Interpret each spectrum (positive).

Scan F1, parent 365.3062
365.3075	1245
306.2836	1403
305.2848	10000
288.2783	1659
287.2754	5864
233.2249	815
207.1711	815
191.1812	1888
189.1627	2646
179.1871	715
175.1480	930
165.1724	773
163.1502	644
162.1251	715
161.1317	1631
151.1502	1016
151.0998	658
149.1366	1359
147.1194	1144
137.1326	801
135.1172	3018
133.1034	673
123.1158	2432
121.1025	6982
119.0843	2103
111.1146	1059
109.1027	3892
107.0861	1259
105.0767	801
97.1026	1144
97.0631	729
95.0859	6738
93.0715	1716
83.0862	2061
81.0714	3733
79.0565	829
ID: Composition C23H41O3+; not identified further. This scan alone may not settle the call. Retention time: 434 s.

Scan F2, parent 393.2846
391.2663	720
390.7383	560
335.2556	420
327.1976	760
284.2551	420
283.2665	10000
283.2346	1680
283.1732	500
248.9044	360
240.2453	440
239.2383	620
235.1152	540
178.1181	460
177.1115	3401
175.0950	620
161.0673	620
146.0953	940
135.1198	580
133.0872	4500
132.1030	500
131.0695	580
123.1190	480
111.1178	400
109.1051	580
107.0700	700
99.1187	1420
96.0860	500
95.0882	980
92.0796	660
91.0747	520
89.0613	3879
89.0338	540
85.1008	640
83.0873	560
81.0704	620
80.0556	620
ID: By mass alone: 146.0953 C10H12N+, 107.0700 C4H11O3+, 91.0747 C4H11O2+, 85.1008 C6H13+, 81.0704 C6H9+. Formula: undetermined. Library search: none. Retention time: 445 s.

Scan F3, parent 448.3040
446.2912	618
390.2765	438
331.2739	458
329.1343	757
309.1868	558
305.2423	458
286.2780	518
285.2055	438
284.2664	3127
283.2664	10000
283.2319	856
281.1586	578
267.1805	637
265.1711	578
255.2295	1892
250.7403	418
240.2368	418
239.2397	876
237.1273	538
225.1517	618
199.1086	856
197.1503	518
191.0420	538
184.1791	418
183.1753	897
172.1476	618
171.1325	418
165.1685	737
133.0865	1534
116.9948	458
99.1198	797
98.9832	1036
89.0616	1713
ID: Composition C26H42NO5+; not identified further. This scan alone may not settle the call. Some main peaks are unassigned, so the spectrum may be mixed. Retention time: 445 s.

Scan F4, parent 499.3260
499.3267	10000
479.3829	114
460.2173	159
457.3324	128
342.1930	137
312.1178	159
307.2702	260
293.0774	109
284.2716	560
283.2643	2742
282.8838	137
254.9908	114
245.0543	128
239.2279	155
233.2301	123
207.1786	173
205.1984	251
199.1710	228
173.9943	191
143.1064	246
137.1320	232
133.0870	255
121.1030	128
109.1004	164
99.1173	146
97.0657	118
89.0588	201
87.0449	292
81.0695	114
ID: By mass alone: 137.1320 C10H17+, 109.1004 C8H13+, 99.1173 C7H15+, 89.0588 C4H9O2+, 87.0449 C4H7O2+. Formula: undetermined. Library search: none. Retention time: 444 s.

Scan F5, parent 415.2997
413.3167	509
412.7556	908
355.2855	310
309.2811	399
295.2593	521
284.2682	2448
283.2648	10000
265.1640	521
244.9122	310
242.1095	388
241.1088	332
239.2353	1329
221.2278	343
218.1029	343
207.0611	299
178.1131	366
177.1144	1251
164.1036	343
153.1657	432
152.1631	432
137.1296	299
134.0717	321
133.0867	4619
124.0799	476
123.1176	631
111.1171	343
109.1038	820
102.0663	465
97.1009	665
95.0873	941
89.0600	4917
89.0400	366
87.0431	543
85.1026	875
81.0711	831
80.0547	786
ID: By mass alone: 97.1009 C7H13+, 89.0600 C4H9O2+, 87.0431 C4H7O2+. Formula: undetermined. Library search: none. Retention time: 444 s.

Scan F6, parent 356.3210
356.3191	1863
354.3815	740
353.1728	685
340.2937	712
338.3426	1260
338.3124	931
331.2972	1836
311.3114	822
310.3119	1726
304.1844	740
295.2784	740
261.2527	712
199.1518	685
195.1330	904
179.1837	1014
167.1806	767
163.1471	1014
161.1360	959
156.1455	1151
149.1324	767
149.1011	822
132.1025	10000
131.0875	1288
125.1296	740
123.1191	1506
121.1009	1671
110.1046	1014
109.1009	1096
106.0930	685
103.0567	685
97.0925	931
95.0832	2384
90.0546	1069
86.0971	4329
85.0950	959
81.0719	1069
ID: By mass alone: 149.1324 C11H17+, 132.1025 C6H14NO2+, 121.1009 C9H13+, 109.1009 C8H13+, 90.0546 C3H8NO2+, 86.0971 C5H12N+. Formula: undetermined. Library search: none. Retention time: 430 s.

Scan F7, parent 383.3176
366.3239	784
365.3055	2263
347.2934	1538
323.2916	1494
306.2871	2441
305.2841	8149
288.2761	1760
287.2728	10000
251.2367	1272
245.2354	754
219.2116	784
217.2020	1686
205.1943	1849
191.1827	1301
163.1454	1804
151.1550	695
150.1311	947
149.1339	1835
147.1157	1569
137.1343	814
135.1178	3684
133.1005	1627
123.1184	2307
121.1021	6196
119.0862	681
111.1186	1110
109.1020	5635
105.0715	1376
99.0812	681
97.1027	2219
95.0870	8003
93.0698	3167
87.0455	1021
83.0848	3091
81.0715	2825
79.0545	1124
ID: Tentative composition C23H43O4+. Another ion of the same compound would help confirm this. Retention time: 434 s.

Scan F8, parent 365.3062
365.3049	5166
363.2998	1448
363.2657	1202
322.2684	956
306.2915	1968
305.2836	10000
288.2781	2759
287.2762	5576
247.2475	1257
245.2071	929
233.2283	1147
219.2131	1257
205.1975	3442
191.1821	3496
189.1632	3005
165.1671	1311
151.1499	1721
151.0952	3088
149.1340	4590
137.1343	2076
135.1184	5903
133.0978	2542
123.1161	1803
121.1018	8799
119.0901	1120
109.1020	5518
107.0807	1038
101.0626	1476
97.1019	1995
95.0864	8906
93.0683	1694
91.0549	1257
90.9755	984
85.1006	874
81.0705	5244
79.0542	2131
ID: Composition C23H41O3+; not identified further. This scan alone may not settle the call. Retention time: 433 s.

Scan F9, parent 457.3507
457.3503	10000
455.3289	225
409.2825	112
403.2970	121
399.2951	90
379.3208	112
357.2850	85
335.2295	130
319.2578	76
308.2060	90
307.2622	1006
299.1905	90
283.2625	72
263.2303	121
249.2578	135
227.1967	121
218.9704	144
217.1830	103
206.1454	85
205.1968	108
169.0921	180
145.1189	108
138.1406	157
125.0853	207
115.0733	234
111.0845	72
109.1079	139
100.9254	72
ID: Tentative composition C26H49O6+. This scan alone may not settle the call. Retention time: 438 s.

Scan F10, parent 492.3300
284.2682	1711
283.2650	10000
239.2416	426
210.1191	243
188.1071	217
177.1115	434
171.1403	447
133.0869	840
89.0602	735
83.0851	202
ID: Tentative composition C28H46NO6+. This scan alone may not settle the call. Retention time: 441 s.

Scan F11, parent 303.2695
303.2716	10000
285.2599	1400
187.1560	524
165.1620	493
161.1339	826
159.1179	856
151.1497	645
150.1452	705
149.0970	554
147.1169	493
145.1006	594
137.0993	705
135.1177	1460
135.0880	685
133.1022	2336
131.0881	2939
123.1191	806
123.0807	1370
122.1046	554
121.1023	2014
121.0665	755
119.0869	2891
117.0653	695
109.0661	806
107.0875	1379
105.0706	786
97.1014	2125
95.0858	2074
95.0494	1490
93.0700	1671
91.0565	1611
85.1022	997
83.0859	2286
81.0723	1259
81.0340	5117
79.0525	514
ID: By mass alone: 147.1169 C11H15+, 145.1006 C11H13+, 123.0807 C8H11O+, 105.0706 C8H9+, 97.1014 C7H13+, 95.0858 C7H11+, 95.0494 C6H7O+, 93.0700 C7H9+, 83.0859 C6H11+, 81.0340 C5H5O+. Formula: undetermined. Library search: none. Retention time: 437 s.

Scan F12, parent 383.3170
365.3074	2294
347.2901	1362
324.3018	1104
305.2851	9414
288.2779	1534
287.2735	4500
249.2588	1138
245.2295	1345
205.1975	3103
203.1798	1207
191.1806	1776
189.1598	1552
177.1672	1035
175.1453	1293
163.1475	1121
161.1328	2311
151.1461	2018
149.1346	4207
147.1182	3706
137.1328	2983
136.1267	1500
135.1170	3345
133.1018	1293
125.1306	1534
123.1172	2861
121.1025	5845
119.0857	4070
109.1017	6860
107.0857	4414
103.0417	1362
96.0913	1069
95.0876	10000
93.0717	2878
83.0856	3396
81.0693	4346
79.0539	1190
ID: C23H43O4+; most likely C23H42O4 as [M+H]+. No structure assigned. Estimated probability 0.92. Retention time: 435 s.
Peak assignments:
- 79.0539 C6H7+
- 81.0693 C6H9+
- 83.0856 C6H11+
- 107.0857 C8H11+
- 109.1017 C8H13+
- 119.0857 C9H11+
- 123.1172 C9H15+
- 135.1170 C10H15+
- 137.1328 C10H17+
- 161.1328 C12H17+
- 163.1475 C12H19+
- 203.1798 C15H23+
- 249.2588 C18H33+
- 287.2735 C21H35+ (loss of C2H8O4)
- 305.2851 C21H37O+ (loss of C2H6O3)
Candidates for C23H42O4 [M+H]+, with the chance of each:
- 2,4-dihydroxyhenicosa-12,15-dienyl acetate, CCCCCC=CCC=CCCCCCCCC(O)CC(O)COC(C)=O (0.37)
- not listed (0.63)

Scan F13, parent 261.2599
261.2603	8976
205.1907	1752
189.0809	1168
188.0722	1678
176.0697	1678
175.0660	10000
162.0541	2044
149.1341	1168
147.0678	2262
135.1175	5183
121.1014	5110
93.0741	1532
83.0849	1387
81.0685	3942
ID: By mass alone: 135.1175 C10H15+, 121.1014 C9H13+. Formula: undetermined. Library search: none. Retention time: 435 s.

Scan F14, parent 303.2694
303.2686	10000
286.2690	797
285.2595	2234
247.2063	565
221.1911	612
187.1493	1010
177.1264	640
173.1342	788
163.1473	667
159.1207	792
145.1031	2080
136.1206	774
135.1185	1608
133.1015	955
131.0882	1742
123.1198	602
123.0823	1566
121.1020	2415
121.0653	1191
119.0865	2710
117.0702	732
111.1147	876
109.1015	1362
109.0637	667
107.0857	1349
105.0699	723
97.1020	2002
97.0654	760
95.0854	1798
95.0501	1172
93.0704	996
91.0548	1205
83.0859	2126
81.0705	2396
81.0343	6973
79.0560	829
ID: Composition C21H35O+; not identified further. Retention time: 439 s.

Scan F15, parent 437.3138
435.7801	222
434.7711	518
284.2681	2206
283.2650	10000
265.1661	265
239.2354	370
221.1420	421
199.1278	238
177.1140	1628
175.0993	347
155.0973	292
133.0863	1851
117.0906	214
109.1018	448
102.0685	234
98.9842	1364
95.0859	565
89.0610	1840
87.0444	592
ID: Tentative composition C28H41N2O2+. This scan alone may not settle the call. Retention time: 444 s.

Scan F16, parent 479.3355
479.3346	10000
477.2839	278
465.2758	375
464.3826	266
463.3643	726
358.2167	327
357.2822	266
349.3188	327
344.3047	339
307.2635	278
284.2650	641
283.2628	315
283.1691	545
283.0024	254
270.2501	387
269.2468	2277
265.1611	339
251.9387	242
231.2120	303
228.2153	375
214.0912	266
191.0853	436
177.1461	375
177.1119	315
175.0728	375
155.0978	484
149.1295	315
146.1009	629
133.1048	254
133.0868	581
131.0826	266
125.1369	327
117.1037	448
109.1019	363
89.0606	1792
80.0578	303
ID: Tentative composition C28H47O6+. This scan alone may not settle the call. Retention time: 437 s.

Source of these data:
Source: Homo sapiens
MS platform: maXis impact HD
Study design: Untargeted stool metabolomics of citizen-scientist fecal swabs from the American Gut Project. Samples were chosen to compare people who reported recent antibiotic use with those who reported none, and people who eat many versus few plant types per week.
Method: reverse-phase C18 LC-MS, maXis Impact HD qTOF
Extract: 90% ethanol-water
Material: stool (fecal swab)
Study: American Gut Phase 1 - Metabolomics
